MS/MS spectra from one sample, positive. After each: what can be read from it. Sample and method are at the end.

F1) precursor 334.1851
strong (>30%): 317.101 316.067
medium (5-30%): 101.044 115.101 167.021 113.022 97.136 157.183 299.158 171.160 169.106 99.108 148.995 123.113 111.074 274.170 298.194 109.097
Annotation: Composition C15H28NO7+; not identified further. This scan alone may not settle the call. RT = 309 s

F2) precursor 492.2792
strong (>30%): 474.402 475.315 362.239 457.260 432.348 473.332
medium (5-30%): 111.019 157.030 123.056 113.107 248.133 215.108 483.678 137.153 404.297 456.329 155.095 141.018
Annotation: Composition C23H42NO10+; not identified further. This scan alone may not settle the call. RT = 310 s

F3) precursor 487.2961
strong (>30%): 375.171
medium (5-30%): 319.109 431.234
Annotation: Tentatively CC(C)(C)c1cc2c(c(C(C)(C)C)c1)OP(=O)(O)Oc1c(cc(C(C)(C)C)cc1C(C)(C)C)C2 (C29H43O4P, [M+H]+). Class: Organic phosphoric acids and derivatives. Confidence 0.54. RT = 315 s.
Candidates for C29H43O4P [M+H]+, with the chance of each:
CC(C)(C)c1cc2c(c(C(C)(C)C)c1)OP(=O)(O)Oc1c(cc(C(C)(C)C)cc1C(C)(C)C)C2: 0.54
CC(C)(C)c1ccc2c(C(C)(C)C)c1Cc1c(C(C)(C)C)ccc(c1C(C)(C)C)OP(=O)(O)O2: 0.04
COP1(=O)Oc2c(cc(C(C)(C)C)cc2C(C)(C)C)-c2cc(C(C)(C)C)cc(C(C)(C)C)c2O1: 0.04
CC(C)(C)c1cc2c(c(C(C)(C)C)c1)Cc1c(cc(C(C)(C)C)cc1C(C)(C)C)OP(=O)(O)O2: 0.04
not listed: 0.34
Assigned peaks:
319.109 C17H20O4P+
375.171 C21H28O4P+
431.234 C25H36O4P+

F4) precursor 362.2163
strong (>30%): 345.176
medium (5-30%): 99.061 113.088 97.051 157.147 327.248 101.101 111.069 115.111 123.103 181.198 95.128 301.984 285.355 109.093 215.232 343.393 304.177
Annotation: Small ions: 115.111 C7H15O+, 97.051 C3H5N4+. RT = 329 s

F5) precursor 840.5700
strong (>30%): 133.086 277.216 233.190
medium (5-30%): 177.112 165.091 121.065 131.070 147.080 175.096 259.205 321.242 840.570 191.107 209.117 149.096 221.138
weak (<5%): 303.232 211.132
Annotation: Likely formula C42H78O15 ([M+NH4]+, ion C42H82NO15+). Confidence 0.90. RT = 329 s.
Candidates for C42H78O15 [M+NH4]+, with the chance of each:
Triton X-100.14, CC(C)(C)CC(C)(C)c1ccc(OCCOCCOCCOCCOCCOCCOCCOCCOCCOCCOCCOCCOCCOCCO)cc1: 0.45
CCCCCCCCc1ccc(OCCOCCOCCOCCOCCOCCOCCOCCOCCOCCOCCOCCOCCOCCO)cc1: 0.15
not listed: 0.40
Assigned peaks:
121.065 C8H9O+
131.070 C6H11O3+
133.086 C6H13O3+
147.080 C10H11O+
149.096 C10H13O+
165.091 C10H13O2+
175.096 C8H15O4+
177.112 C8H17O4+
191.107 C12H15O2+
209.117 C12H17O3+
211.132 C12H19O3+
221.138 C10H21O5+
233.190 C16H25O+
259.205 C18H27O+
277.216 C18H29O2+
303.232 C20H31O2+
321.242 C20H33O3+
840.570 C42H82NO15+ precursor

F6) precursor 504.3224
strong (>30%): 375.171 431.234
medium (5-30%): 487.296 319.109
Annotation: Best ion formula, uncertain: C29H47NO4P+. Confidence 0.59. RT = 334 s.
Candidates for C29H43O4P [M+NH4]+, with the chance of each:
CC(C)(C)c1cc2c(c(C(C)(C)C)c1)OP(=O)(O)Oc1c(cc(C(C)(C)C)cc1C(C)(C)C)C2: 0.47
not listed: 0.53
Assigned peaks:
319.109 C17H20O4P+
375.171 C21H28O4P+
431.234 C25H36O4P+
487.296 C29H44O4P+

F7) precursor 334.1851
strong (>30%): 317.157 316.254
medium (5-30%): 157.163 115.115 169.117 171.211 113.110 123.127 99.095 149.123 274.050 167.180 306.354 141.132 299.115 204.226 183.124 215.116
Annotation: Best ion formula, uncertain: C15H28NO7+. This scan alone may not settle the call. RT = 352 s

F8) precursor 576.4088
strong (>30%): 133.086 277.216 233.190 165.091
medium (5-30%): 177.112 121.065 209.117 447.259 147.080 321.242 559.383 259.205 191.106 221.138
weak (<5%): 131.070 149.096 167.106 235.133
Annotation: Tentatively Anapoe-X-114, CC(C)(C)CC(C)(C)c1ccc(OCCOCCOCCOCCOCCOCCOCCOCCO)cc1 (C30H54O9, [M+NH4]+). Confidence 0.61. RT = 355 s.
Candidates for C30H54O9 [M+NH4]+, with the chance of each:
Anapoe-X-114, CC(C)(C)CC(C)(C)c1ccc(OCCOCCOCCOCCOCCOCCOCCOCCO)cc1: 0.61
not listed: 0.39
Assigned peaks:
121.065 C8H9O+
131.070 C6H11O3+
133.086 C6H13O3+
147.080 C10H11O+
149.096 C10H13O+
165.091 C10H13O2+
177.112 C8H17O4+
191.106 C12H15O2+
209.117 C12H17O3+
221.138 C10H21O5+
233.190 C16H25O+
259.205 C18H27O+
277.216 C18H29O2+
447.259 C22H39O9+
559.383 C30H55O9+

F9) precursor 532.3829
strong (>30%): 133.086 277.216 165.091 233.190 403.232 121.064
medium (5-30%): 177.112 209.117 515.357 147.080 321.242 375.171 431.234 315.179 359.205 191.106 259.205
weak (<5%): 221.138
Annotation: Likely CC(C)(C)CC(C)(C)c1ccc(OCCOCCOCCOCCOCCOCCOCCO)cc1 (C28H50O8, [M+NH4]+). Class: Benzene and substituted derivatives. Confidence 0.73. RT = 357 s.
Candidates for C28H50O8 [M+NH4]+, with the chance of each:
CC(C)(C)CC(C)(C)c1ccc(OCCOCCOCCOCCOCCOCCOCCO)cc1: 0.73
not listed: 0.27
Assigned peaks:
121.064 C8H9O+
147.080 C10H11O+
165.091 C10H13O2+
191.106 C12H15O2+
209.117 C12H17O3+
233.190 C16H25O+
259.205 C18H27O+
277.216 C18H29O2+
315.179 C16H27O6+
359.205 C18H31O7+
403.232 C20H35O8+
515.357 C28H51O8+

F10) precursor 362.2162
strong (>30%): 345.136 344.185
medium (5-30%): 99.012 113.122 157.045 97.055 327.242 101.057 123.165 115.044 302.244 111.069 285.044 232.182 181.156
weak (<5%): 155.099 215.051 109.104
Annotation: Composition C17H32NO7+; not identified further. This scan alone may not settle the call. RT = 362 s

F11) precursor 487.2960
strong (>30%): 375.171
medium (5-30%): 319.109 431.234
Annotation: Tentatively CC(C)(C)c1cc2c(c(C(C)(C)C)c1)OP(=O)(O)Oc1c(cc(C(C)(C)C)cc1C(C)(C)C)C2 (C29H43O4P, [M+H]+). Confidence 0.54. RT = 364 s.
Candidates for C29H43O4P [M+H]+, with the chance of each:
CC(C)(C)c1cc2c(c(C(C)(C)C)c1)OP(=O)(O)Oc1c(cc(C(C)(C)C)cc1C(C)(C)C)C2: 0.54
CC(C)(C)c1ccc2c(C(C)(C)C)c1Cc1c(C(C)(C)C)ccc(c1C(C)(C)C)OP(=O)(O)O2: 0.04
COP1(=O)Oc2c(cc(C(C)(C)C)cc2C(C)(C)C)-c2cc(C(C)(C)C)cc(C(C)(C)C)c2O1: 0.04
CC(C)(C)c1cc2c(c(C(C)(C)C)c1)Cc1c(cc(C(C)(C)C)cc1C(C)(C)C)OP(=O)(O)O2: 0.04
not listed: 0.34
Assigned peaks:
319.109 C17H20O4P+
375.171 C21H28O4P+
431.234 C25H36O4P+

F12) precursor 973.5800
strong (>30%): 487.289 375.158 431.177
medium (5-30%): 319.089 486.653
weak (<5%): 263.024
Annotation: Best ion formula, uncertain: C58H87O8P2+. This scan alone may not settle the call. Confidence 0.78. RT = 366 s.
Candidates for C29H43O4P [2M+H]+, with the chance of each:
CC(C)(C)c1cc2c(c(C(C)(C)C)c1)OP(=O)(O)Oc1c(cc(C(C)(C)C)cc1C(C)(C)C)C2: 0.30
not listed: 0.70
Assigned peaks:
375.158 C24H23O4+

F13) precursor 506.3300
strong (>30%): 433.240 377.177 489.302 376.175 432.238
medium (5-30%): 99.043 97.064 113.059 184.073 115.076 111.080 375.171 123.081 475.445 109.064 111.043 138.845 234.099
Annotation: Small ions: 123.081 C8H11O+, 115.076 C6H11O2+, 111.080 C7H11O+, 109.064 C7H9O+. RT = 369 s

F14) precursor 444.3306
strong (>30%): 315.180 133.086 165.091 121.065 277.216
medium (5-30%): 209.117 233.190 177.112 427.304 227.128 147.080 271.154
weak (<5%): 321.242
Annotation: Likely CC(C)(C)CC(C)(C)c1ccc(OCCOCCOCCOCCOCCO)cc1 (C24H42O6, [M+NH4]+). Class: Benzene and substituted derivatives. Confidence 0.71. RT = 371 s.
Candidates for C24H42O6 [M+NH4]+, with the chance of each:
CC(C)(C)CC(C)(C)c1ccc(OCCOCCOCCOCCOCCO)cc1: 0.71
CCCCCC(C)(C)c1ccc(OCCOCCOCCOCCOCCO)cc1: 0.04
not listed: 0.25
Assigned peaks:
121.065 C8H9O+
147.080 C10H11O+
165.091 C10H13O2+
209.117 C12H17O3+
227.128 C12H19O4+
233.190 C16H25O+
271.154 C14H23O5+
315.180 C16H27O6+
427.304 C24H43O6+

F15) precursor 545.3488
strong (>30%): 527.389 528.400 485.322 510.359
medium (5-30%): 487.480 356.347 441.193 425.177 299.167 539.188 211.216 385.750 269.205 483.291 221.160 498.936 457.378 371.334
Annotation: Best ion formula, uncertain: C31H50N2O4P+. This ion alone may not settle the call. RT = 373 s

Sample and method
Acquired on: LTQ Velos ETD
Method: LC-MS/MS lipidomics, positive mode
Run type: pooled QC
Data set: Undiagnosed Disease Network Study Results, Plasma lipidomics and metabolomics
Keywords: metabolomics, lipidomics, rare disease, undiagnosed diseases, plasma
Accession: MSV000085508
